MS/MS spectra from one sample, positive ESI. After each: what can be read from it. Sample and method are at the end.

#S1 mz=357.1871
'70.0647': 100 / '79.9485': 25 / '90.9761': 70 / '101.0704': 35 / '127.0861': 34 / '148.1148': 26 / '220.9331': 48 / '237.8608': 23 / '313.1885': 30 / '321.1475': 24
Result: No confident formula. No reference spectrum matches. The spectrum may be mixed. RT 10.6 min. CE 35.

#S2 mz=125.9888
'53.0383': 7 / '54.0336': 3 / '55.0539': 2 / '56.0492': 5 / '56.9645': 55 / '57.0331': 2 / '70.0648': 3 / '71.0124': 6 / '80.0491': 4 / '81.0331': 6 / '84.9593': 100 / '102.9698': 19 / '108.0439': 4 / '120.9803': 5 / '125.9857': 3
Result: No confident formula. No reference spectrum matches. The spectrum may be mixed. RT 14.4 min. CE 35.

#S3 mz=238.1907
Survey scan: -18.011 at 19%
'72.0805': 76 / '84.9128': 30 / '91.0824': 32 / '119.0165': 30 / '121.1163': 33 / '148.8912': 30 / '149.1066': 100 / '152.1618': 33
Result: Tentative composition C13H24N3O+. Much of the strong signal is not assigned to this ion. RT 10.3 min. CE 35.

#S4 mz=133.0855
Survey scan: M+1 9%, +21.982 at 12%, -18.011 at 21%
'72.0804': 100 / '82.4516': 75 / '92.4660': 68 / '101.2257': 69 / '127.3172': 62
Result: Tentative composition C6H13O3+. A better scan would help confirm this. Much of the strong signal is not assigned to this ion. RT 15.0 min. CE 35.

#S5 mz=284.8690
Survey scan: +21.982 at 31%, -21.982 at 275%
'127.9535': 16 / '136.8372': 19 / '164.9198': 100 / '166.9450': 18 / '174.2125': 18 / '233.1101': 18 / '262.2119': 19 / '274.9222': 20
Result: Reads as inorganic or metal-containing ion. (p = 0.65). RT 12.9 min. CE 35.

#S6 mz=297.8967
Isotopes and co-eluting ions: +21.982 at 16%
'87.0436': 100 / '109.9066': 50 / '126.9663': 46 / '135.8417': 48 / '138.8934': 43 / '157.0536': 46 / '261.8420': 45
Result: Reads as inorganic or metal-containing ion. (p = 0.65). RT 12.7 min. CE 35.

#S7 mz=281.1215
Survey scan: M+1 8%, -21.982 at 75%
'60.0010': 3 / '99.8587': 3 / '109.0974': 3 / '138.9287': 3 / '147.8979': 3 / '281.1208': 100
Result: The ion is C10H18N4NaO4+. Another ion of the same compound would help confirm this. RT 9.9 min. CE 35.

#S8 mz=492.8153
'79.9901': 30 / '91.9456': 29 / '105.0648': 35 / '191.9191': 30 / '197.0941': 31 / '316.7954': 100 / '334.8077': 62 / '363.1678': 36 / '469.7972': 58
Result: Reads as inorganic or metal-containing ion. (p = 0.65). RT 10.4 min. CE 35.

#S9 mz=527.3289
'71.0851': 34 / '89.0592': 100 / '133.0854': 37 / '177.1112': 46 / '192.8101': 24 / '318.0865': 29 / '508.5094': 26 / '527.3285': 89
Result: No confident formula. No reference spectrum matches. The spectrum may be mixed. RT 11.3 min. CE 35.

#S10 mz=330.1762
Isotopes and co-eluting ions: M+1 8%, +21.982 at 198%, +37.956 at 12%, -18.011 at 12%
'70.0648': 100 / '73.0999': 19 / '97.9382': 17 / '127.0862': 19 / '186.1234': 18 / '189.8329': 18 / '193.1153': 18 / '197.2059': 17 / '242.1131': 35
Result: No confident formula. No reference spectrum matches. RT 10.2 min. CE 35.

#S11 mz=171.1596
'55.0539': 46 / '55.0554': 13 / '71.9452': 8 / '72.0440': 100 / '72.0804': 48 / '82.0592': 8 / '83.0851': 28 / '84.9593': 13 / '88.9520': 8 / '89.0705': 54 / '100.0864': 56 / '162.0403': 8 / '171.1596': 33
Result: No confident formula. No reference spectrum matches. The spectrum may be mixed. RT 10.3 min. CE 35.

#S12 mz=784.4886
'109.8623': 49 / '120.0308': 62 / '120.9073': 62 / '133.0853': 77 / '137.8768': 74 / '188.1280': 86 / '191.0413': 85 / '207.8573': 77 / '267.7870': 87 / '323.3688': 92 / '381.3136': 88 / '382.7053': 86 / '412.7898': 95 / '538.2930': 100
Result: Tentative composition C34H74NO18+. A better scan would help confirm this. Much of the strong signal is not assigned to this ion. RT 10.5 min. CE 35.

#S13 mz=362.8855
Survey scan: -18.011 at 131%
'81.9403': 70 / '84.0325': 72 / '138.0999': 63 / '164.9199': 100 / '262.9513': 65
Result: Reads as inorganic or metal-containing ion. (p = 0.65). RT 14.3 min. CE 35.

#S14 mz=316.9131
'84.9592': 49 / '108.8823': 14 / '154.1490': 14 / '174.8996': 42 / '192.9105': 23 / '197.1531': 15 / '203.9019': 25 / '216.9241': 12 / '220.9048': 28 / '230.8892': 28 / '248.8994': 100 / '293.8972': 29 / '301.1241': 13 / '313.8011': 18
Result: Reads as inorganic or metal-containing ion. (p = 0.80). RT 14.6 min. CE 35.

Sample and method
Source: Homo sapiens
MS platform: Obitrap ID-X Tribrid
Study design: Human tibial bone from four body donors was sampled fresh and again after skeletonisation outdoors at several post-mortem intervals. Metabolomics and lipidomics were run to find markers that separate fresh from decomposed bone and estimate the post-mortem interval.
Time: 2-10 days (fresh, pre-placement)
Method: HILIC, positive ESI, metabolomics
Clinical group: deceased body donor
Decomposition stage: Fresh
Material: tibial bone
Data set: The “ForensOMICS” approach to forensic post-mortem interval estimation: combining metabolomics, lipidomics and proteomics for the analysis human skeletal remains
